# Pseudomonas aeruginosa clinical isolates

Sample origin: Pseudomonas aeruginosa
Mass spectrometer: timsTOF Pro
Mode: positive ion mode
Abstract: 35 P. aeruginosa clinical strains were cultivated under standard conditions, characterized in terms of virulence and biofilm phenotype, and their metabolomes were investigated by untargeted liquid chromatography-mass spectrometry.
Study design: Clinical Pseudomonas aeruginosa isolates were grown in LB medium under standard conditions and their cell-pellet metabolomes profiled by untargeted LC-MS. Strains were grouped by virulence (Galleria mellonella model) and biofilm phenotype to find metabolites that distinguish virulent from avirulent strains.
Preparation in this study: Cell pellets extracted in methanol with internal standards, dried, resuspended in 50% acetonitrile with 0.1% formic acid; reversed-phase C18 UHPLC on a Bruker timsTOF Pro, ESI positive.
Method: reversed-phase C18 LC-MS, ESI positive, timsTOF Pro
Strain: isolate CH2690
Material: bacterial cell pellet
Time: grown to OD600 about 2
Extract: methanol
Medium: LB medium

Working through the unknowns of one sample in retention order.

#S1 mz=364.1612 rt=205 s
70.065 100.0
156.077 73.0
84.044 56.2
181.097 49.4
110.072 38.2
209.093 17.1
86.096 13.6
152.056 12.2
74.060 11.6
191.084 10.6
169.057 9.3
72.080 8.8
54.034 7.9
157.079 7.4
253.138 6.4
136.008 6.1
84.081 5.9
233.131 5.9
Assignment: Ion C16H22N5O5+, likely [M+H]+ of C16H21N5O5; structure open. Likely class: Polypeptides. Confidence 0.86.
Chance of each structure: O=C1CCC(C(=O)N2CCCC2C(=O)NC(Cc2cnc[nH]2)C(=O)O)N1 as [M+H]+ (in silico) (17%); NC(CCC(=O)O)C(=O)N1CCCC1C(=O)NC(Cc1cnc[nH]1)C(=O)O as [M+H-H2O]+ (8%); O=C1CCC(C(=O)NC(CC2C=NC=N2)C(=O)N2CCCC2C(=O)O)N1 as [M+H]+ (3%); not listed (72%)
Peaks: 54.034 = C3H4N+; 70.065 = C4H8N+; 72.080 = C4H10N+; 74.060 = C3H8NO+; 84.044 = C4H6NO+; 84.081 = C5H10N+; 86.096 = C5H12N+; 156.077 = C6H10N3O2+; 181.097 = C9H13N2O2+; 209.093 = C10H13N2O3+

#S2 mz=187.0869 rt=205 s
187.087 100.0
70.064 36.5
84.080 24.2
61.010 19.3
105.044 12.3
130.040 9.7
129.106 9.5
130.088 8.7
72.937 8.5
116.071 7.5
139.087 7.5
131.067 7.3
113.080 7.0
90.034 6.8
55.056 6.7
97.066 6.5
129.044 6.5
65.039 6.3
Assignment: Best ion formula, uncertain: C11H11N2O+. This scan alone may not settle the call.

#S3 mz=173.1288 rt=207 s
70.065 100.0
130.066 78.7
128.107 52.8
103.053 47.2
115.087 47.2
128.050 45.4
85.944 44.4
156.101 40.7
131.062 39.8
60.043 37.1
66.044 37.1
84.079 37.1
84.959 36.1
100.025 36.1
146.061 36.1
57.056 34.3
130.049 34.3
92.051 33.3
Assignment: Best ion formula, uncertain: C8H17N2O2+. Possibly formed in the source.

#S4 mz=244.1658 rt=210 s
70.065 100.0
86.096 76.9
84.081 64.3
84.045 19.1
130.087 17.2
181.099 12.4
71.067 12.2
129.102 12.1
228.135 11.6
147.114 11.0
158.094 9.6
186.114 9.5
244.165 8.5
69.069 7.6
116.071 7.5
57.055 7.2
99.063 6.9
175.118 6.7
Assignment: Ion C11H22N3O3+, likely [M+H]+ of C11H21N3O3; structure open. Likely class: Carboxylic acids and derivatives. Confidence 0.89.
Chance of each structure for C11H21N3O3 [M+H]+: Lysylproline, NCCCCC(N)C(=O)N1CCCC1C(=O)O (6%); prolyllysine, NCCCCC(NC(=O)C1CCCN1)C(=O)O (5%); not listed (89%)
Peaks: 70.065 = C4H8N+; 84.045 = C4H6NO+; 84.081 = C5H10N+; 86.096 = C5H12N+; 116.071 = C5H10NO2+; 129.102 = C6H13N2O+; 130.087 = C6H12NO2+; 147.114 = C6H15N2O2+ (C5H7NO lost); 186.114 = C9H16NO3+ (C2H6N2 lost); 228.135 = C10H18N3O3+ (CH4 lost); 244.165 = C11H22N3O3+ (precursor)

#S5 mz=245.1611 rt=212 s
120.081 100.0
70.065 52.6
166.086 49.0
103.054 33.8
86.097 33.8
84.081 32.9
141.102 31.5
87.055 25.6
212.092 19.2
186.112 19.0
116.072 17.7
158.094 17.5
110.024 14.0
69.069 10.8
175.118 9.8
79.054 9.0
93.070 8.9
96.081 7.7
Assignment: Fragments with one fitting formula: 141.102 C7H13N2O+, 120.081 C8H10N+, 96.081 C6H10N+, 93.070 C7H9+, 87.055 C3H7N2O+, 86.097 C5H12N+, 84.081 C5H10N+, 79.054 C6H7+, 70.065 C4H8N+. Possible markers: 120.081 (phenylalanine immonium), 86.097 (leucine or isoleucine immonium), 84.081 (lysine or pipecolate immonium). Formula candidates: C10H21N4O3+, score 0.45. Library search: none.

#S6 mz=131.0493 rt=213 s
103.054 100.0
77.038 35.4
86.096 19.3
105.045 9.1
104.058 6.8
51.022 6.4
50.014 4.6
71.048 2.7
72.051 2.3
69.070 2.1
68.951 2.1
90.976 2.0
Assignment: Mass differences fit CO to 103.054. Fragments with one fitting formula: 103.054 C8H7+, 77.038 C6H5+, 51.022 C4H3+. No formula scored well. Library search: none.

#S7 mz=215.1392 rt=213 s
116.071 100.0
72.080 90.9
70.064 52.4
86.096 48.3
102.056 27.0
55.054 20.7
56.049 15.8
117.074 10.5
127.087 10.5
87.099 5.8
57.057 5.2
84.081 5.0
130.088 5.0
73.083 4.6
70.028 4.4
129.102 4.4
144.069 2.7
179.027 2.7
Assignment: Likely Valylproline, CC(C)C(N)C(=O)N1CCCC1C(=O)O or a close isomer (C10H18N2O3, [M+H]+). Likely class: Carboxylic acids and derivatives. Confidence 0.72.
Chance of each structure for C10H18N2O3 [M+H]+: Valylproline, CC(C)C(N)C(=O)N1CCCC1C(=O)O (72%); not listed (28%)
Peaks: 55.054 = C4H7+; 56.049 = C3H6N+; 70.028 = C3H4NO+; 70.064 = C4H8N+; 72.080 = C4H10N+; 84.081 = C5H10N+; 86.096 = C5H12N+; 102.056 = C4H8NO2+; 116.071 = C5H10NO2+ (C5H9NO lost); 127.087 = C6H11N2O+ (C4H8O2 lost); 129.102 = C6H13N2O+ (C4H6O2 lost)

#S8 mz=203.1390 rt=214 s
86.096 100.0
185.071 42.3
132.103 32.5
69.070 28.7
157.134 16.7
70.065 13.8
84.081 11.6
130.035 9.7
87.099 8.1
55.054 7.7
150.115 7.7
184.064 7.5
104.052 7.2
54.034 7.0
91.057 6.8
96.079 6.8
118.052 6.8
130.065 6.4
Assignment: Ion C9H19N2O3+, likely [M+H]+ of C9H18N2O3; structure open. Likely class: Carboxylic acids and derivatives. Confidence 0.83.
Chance of each structure for C9H18N2O3 [M+H]+: Ala-Ile, CCC(C)C(NC(=O)C(C)N)C(=O)O (14%); Leu-ala, CC(C)CC(N)C(=O)NC(C)C(=O)O (5%); Ala-Leu, CC(C)CC(NC(=O)C(C)N)C(=O)O (4%); not listed (77%)
Peaks: 54.034 = C3H4N+; 55.054 = C4H7+; 69.070 = C5H9+; 70.065 = C4H8N+; 84.081 = C5H10N+; 86.096 = C5H12N+; 157.134 = C8H17N2O+ (CH2O2 lost)

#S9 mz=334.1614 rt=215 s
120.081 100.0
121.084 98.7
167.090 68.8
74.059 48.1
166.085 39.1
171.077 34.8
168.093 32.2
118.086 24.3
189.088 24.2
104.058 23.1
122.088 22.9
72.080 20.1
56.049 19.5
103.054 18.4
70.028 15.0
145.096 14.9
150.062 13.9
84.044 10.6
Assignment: [M+H]+ of C13H23N3O7; a weak lead is Thr-Asp-Val, CC(C)C(NC(=O)C(CC(=O)O)NC(=O)C(N)C(C)O)C(=O)O or something close to it. Confidence 0.51.
Chance of each structure for C13H23N3O7 [M+H]+: Thr-Asp-Val, CC(C)C(NC(=O)C(CC(=O)O)NC(=O)C(N)C(C)O)C(=O)O (38%); not listed (62%)
Peaks: 56.049 = C3H6N+; 70.028 = C3H4NO+; 72.080 = C4H10N+; 74.059 = C3H8NO+; 84.044 = C4H6NO+; 103.054 = C8H7+; 118.086 = C5H12NO2+; 120.081 = C8H10N+; 166.085 = C9H12NO2+; 171.077 = C7H11N2O3+; 189.088 = C7H13N2O4+

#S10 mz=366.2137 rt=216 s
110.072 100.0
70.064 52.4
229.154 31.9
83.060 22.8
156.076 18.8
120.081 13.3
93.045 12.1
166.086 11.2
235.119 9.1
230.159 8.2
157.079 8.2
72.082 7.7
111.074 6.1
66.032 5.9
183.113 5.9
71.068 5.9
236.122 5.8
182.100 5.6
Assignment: Ion C17H28N5O4+, likely [M+H]+ of C17H27N5O4; structure open. Confidence 0.91.
Chance of each structure for C17H27N5O4 [M+H]+: CC(C)CC(NC(=O)C1CCCN1C(=O)C(N)Cc1cnc[nH]1)C(=O)O (28%); CCC(C)C(NC(=O)C1CCCN1C(=O)C(N)Cc1cnc[nH]1)C(=O)O (17%); not listed (55%)
Peaks: 70.064 = C4H8N+; 72.082 = C4H10N+; 83.060 = C4H7N2+; 93.045 = C5H5N2+; 110.072 = C5H8N3+; 120.081 = C8H10N+; 156.076 = C6H10N3O2+; 166.086 = C9H12NO2+; 183.113 = C9H15N2O2+; 235.119 = C11H15N4O2+

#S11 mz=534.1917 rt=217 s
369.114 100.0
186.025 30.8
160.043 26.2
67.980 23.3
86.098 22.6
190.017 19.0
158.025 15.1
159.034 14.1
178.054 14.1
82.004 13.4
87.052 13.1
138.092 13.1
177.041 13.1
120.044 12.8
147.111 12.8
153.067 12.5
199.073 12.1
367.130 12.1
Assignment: No formula scored well. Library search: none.

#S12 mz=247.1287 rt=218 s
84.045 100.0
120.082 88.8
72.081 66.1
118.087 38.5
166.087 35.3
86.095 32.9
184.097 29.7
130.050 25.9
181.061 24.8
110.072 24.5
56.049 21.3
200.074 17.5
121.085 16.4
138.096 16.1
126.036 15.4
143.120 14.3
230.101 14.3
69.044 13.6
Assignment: Ion C10H19N2O5+, likely [M+H]+ of C10H18N2O5; structure open.

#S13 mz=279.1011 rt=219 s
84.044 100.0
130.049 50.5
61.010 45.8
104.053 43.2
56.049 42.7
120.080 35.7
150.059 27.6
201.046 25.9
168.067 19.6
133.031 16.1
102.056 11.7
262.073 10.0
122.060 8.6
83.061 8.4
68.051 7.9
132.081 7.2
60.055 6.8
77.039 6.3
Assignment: [M+H]+ of C10H18N2O5S; a weak lead is gamma-Glutamylmethionine, CSCCC(NC(=O)CCC(N)C(=O)O)C(=O)O or something close to it. Likely class: Carboxylic acids and derivatives. Confidence 0.69.
Chance of each structure for C10H18N2O5S [M+H]+: gamma-Glutamylmethionine, CSCCC(NC(=O)CCC(N)C(=O)O)C(=O)O (34%); not listed (66%)
Peaks: 56.049 = C3H6N+; 61.010 = C2H5S+; 77.039 = C6H5+; 83.061 = C4H7N2+; 84.044 = C4H6NO+; 102.056 = C4H8NO2+; 104.053 = C4H10NS+; 120.080 = C8H10N+; 122.060 = C7H8NO+; 130.049 = C5H8NO3+; 132.081 = C9H10N+; 133.031 = C5H9O2S+; 150.059 = C5H12NO2S+; 201.046 = C8H11NO3S+•

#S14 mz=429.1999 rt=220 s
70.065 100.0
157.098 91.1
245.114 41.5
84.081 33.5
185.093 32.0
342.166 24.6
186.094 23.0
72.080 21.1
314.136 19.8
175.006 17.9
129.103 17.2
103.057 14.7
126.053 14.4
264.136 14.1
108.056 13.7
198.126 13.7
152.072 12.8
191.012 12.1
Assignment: Best ion formula, uncertain: C18H29N4O8+. This scan alone may not settle the call. Confidence 0.66.
Peaks: 70.065 = C4H8N+; 72.080 = C4H10N+; 84.081 = C5H10N+; 108.056 = C5H6N3+; 126.053 = C4H6N4O+•; 129.103 = C6H13N2O+; 152.072 = C8H10NO2+; 157.098 = C7H13N2O2+; 185.093 = C8H13N2O3+; 245.114 = C10H17N2O5+; 264.136 = C15H20O4+•; 314.136 = C13H20N3O6+; 342.166 = C15H24N3O6+ (C3H5NO2 lost)

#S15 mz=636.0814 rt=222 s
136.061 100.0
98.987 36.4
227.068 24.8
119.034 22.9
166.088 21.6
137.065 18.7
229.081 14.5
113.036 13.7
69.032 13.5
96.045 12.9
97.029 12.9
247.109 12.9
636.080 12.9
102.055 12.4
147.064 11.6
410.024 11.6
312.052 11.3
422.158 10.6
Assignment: Fragments with one fitting formula: 102.055 C4H8NO2+, 97.029 C5H5O2+. No formula scored well. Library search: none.

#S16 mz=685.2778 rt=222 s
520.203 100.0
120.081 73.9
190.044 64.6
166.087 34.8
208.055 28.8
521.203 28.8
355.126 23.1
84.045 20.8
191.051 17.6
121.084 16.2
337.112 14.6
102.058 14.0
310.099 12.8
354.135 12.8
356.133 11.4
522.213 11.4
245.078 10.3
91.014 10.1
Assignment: Fragments with one fitting formula: 120.081 C8H10N+, 84.045 C4H6NO+. Possible markers: 120.081 (phenylalanine immonium), 84.045 (glutamate or glutamine fragment). No formula scored well. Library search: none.

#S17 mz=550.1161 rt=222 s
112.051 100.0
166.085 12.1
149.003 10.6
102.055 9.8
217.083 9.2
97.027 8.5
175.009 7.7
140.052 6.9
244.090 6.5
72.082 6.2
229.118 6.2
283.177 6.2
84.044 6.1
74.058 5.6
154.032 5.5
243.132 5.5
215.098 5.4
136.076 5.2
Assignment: Fragments with one fitting formula: 136.076 C8H10NO+, 112.051 C4H6N3O+, 102.055 C4H8NO2+, 84.044 C4H6NO+. No formula scored well. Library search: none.

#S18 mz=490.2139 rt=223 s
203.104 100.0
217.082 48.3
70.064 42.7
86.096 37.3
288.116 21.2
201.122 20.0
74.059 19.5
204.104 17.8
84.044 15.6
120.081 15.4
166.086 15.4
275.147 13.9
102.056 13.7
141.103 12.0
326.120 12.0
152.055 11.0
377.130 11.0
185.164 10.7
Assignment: Ion C19H32N5O10+, likely [M+H]+ of C19H31N5O10; structure open. Likely class: Polypeptides. This scan alone may not settle the call. Confidence 0.92.
Peaks: 74.059 = C3H8NO+; 84.044 = C4H6NO+; 86.096 = C5H12N+; 120.081 = C8H10N+; 141.103 = C7H13N2O+; 166.086 = C9H12NO2+; 203.104 = C8H15N2O4+; 217.082 = C8H13N2O5+; 288.116 = C6H18N5O8+; 326.120 = C10H20N3O9+; 377.130 = C13H21N4O9+

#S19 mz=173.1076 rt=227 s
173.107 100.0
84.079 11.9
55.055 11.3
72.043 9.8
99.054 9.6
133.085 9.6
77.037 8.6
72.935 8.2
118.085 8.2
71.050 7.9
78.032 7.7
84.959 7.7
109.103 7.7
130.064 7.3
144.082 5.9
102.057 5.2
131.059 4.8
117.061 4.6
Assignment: Best ion formula, uncertain: C11H13N2+. This scan alone may not settle the call.

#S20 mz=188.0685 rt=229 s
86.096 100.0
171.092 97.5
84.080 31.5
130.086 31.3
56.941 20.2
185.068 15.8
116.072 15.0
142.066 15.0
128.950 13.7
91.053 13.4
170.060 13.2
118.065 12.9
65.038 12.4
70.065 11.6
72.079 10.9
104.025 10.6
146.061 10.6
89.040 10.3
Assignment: Best ion formula, uncertain: C9H11NNaO2+. This scan alone may not settle the call.

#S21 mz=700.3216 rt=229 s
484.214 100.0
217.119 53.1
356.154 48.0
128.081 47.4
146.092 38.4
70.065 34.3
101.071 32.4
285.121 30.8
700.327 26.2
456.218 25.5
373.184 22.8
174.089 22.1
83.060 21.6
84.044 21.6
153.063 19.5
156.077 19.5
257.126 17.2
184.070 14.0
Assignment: Fragments with one fitting formula: 156.077 C6H10N3O2+, 146.092 C5H12N3O2+, 128.081 C5H10N3O+, 101.071 C4H9N2O+, 84.044 C4H6NO+, 83.060 C4H7N2+, 70.065 C4H8N+. Possible markers: 84.044 (glutamate or glutamine fragment), 70.065 (proline immonium). No formula scored well. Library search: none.

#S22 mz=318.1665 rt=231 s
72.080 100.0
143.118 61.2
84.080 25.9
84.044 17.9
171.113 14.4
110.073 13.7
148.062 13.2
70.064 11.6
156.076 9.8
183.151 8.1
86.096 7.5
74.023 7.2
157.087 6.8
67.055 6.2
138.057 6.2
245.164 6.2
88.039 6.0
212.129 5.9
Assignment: Ion C13H24N3O6+, likely [M+H]+ of C13H23N3O6; structure open. Confidence 0.84.
Chance of each structure for C13H23N3O6 [M+H]+: Val-Ala-Glu, CC(NC(=O)C(N)C(C)C)C(=O)NC(CCC(=O)O)C(=O)O (19%); Ala-Val-Glu, CC(N)C(=O)NC(C(=O)NC(CCC(=O)O)C(=O)O)C(C)C (13%); Val-Glu-Ala, CC(NC(=O)C(CCC(=O)O)NC(=O)C(N)C(C)C)C(=O)O (4%); not listed (64%)
Peaks: 72.080 = C4H10N+; 74.023 = C2H4NO2+; 84.044 = C4H6NO+; 84.080 = C5H10N+; 86.096 = C5H12N+; 88.039 = C3H6NO2+; 143.118 = C7H15N2O+; 148.062 = C8H8N2O+•; 156.076 = C6H10N3O2+; 171.113 = C8H15N2O2+; 212.129 = C11H18NO3+

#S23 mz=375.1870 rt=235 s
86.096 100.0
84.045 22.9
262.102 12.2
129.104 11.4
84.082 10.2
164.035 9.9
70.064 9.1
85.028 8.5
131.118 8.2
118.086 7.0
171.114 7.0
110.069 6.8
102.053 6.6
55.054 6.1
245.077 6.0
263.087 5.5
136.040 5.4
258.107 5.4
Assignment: Ion C15H27N4O7+, likely [M+H]+ of C15H26N4O7; structure open. This scan alone may not settle the call. Confidence 0.87.
Chance of each structure for C15H26N4O7 [M+H]+: Leu-Asn-Glu, CC(C)CC(N)C(=O)NC(CC(N)=O)C(=O)NC(CCC(=O)O)C(=O)O (22%); Ile-Asn-Glu, CCC(C)C(N)C(=O)NC(CC(N)=O)C(=O)NC(CCC(=O)O)C(=O)O (5%); not listed (73%)
Peaks: 55.054 = C4H7+; 84.045 = C4H6NO+; 84.082 = C5H10N+; 85.028 = C4H5O2+; 86.096 = C5H12N+; 118.086 = C5H12NO2+; 131.118 = C6H15N2O+; 136.040 = C7H6NO2+; 164.035 = C8H6NO3+; 171.114 = C8H15N2O2+; 245.077 = C9H13N2O6+; 263.087 = C9H15N2O7+

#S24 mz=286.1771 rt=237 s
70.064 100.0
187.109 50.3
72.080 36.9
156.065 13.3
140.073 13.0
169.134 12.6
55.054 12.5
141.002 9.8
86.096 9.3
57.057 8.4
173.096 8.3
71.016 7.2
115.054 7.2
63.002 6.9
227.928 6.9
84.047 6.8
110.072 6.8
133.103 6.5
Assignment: Ion C13H24N3O4+, likely [M+H]+ of C13H23N3O4; structure open. Confidence 0.80.
Chance of each structure for C13H23N3O4 [M+H]+: Val-Pro-Ala, CC(NC(=O)C1CCCN1C(=O)C(N)C(C)C)C(=O)O (9%); Pro-Val-Ala, CC(NC(=O)C(NC(=O)C1CCCN1)C(C)C)C(=O)O (7%); COC(=O)CNC(=O)C1CCCN1C(=O)C(N)C(C)C (in silico) (5%); not listed (79%)
Peaks: 55.054 = C4H7+; 70.064 = C4H8N+; 72.080 = C4H10N+; 86.096 = C5H12N+; 110.072 = C5H8N3+; 115.054 = C9H7+; 156.065 = C7H10NO3+; 169.134 = C9H17N2O+; 173.096 = C12H13O+; 187.109 = C8H15N2O3+ (C5H9NO lost)

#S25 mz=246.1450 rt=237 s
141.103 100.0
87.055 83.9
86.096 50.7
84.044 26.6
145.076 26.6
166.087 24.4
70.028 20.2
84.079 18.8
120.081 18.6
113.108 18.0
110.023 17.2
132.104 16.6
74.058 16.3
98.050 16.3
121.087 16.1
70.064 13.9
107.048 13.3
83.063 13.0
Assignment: Ion C10H20N3O4+, likely [M+H]+ of C10H19N3O4; structure open. Likely class: Carboxylic acids and derivatives. Confidence 0.82.
Chance of each structure for C10H19N3O4 [M+H]+: Asparaginyl-Isoleucine, CCC(C)C(NC(=O)C(N)CC(N)=O)C(=O)O (15%); Asn-Leu, CC(C)CC(NC(=O)C(N)CC(N)=O)C(=O)O (15%); leucylasparagine, CC(C)CC(N)C(=O)NC(CC(N)=O)C(=O)O (3%); not listed (67%)
Peaks: 84.044 = C4H6NO+; 86.096 = C5H12N+; 87.055 = C3H7N2O+; 107.048 = C7H7O+; 110.023 = C5H4NO2+; 113.108 = C6H13N2+; 120.081 = C8H10N+; 121.087 = C5H13O3+; 141.103 = C7H13N2O+; 145.076 = C9H9N2+; 166.087 = C9H12NO2+ (CH8N2O2 lost)
